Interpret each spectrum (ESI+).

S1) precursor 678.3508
(678.3510,999) "precursor"; (430.1977,190) "C22H28N3O6+"; (343.1655,172) "C19H23N2O4+"; (676.3679,165); (166.0852,136) "C9H12NO2+"; (428.2153,121); (431.2030,120) "C24H31O7+"; (429.2250,102); (180.0984,92) "C5H14N3O4+"; (284.1417,88) "C21H18N+"; (133.0860,80); (358.1800,70) "C24H24NO2+"; (384.1895,69) "C21H26N3O4+"; (148.0737,67)
What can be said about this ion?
Best ion formula, uncertain: C36H48N5O8+. Confidence 0.69. Retention 236 s.
Candidates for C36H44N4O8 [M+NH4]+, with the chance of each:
- coproporphyrinogen III, Cc1c2[nH]c(c1CCC(=O)O)Cc1[nH]c(c(CCC(=O)O)c1C)Cc1[nH]c(c(CCC(=O)O)c1C)Cc1[nH]c(c(C)c1CCC(=O)O)C2 0.18
- Coproporphyrinogen I, Cc1c2[nH]c(c1CCC(=O)O)Cc1[nH]c(c(CCC(=O)O)c1C)Cc1[nH]c(c(CCC(=O)O)c1C)Cc1[nH]c(c(CCC(=O)O)c1C)C2 0.03
- not listed 0.79

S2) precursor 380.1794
(182.0807,999) "C9H12NO3+"; (164.0695,605) "C9H10NO2+"; (239.1025,372); (380.1805,348) "precursor"; (136.0742,211); (138.0907,117) "C8H12NO+"; (243.0974,107); (240.1019,75) "C15H14NO2+"; (122.0597,73) "C7H8NO+"; (362.1724,61); (124.0735,60) "C5H11NNaO+"; (139.0880,58); (165.0738,52); (226.0763,52)
What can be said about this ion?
Best ion formula, uncertain: C16H27N3NaO6+. This ion alone may not settle the call. Confidence 0.55. Retention 157 s.

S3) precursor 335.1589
(303.1337,999) "C16H19N2O4+ loss of CH4O"; (285.1224,746) "C16H17N2O3+ loss of CH6O2"; (257.1258,712) "C12H19NO5+•"; (304.1369,185); (229.1308,156); (243.1119,134) "C14H15N2O2+ loss of C3H8O3"; (286.1265,84); (335.1633,63) "precursor"; (194.0786,61); (258.1392,61); (126.0878,50); (244.1165,50); (242.1060,49); (215.0829,47)
Identity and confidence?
C17H23N2O5+; most likely C17H22N2O5 as [M+H]+. No structure assigned. Confidence 0.73. Retention 214 s.

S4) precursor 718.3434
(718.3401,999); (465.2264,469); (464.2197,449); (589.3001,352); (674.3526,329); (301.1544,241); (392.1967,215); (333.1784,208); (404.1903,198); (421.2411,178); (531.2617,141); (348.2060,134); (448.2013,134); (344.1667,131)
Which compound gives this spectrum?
Losses from the precursor: CO2 to 674.3526, C5H7NO3 to 589.3001. No confident formula. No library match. Retention 253 s.

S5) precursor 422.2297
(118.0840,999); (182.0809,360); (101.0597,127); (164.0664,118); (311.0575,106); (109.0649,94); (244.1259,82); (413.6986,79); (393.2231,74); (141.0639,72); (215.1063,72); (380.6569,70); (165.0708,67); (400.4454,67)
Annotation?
Fragments with one fitting formula: 109.0649 C7H9O+, 101.0597 C5H9O2+. No confident formula. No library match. Retention 148 s.

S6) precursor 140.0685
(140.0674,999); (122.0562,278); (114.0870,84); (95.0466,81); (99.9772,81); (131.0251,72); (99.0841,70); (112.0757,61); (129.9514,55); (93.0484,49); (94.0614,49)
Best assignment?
Losses from the precursor: CH3NO to 95.0466. No confident formula. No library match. Retention 179 s.

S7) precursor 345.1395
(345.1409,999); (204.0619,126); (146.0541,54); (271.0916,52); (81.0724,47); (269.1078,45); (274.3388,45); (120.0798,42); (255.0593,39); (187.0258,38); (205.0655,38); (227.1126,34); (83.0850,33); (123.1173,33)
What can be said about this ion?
Fragments with one fitting formula: 123.1173 C9H15+, 120.0798 C8H10N+, 83.0850 C6H11+. Commonly read as 120.0798 (phenylalanine immonium), though other structures fit. No confident formula. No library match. Retention 175 s.

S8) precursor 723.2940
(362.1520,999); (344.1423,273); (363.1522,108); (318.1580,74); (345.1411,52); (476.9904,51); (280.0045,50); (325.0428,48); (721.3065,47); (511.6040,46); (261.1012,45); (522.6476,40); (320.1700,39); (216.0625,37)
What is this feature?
Best ion formula, uncertain: C36H41F2N6O8+. Confidence 0.81. Retention 169 s.

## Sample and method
Organism: Homo sapiens
Instrument: maXis impact HD
Extract: 90% ethanol-water
Method: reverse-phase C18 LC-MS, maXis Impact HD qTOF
Material: stool (fecal swab)
Title: American Gut Phase 1 - Metabolomics
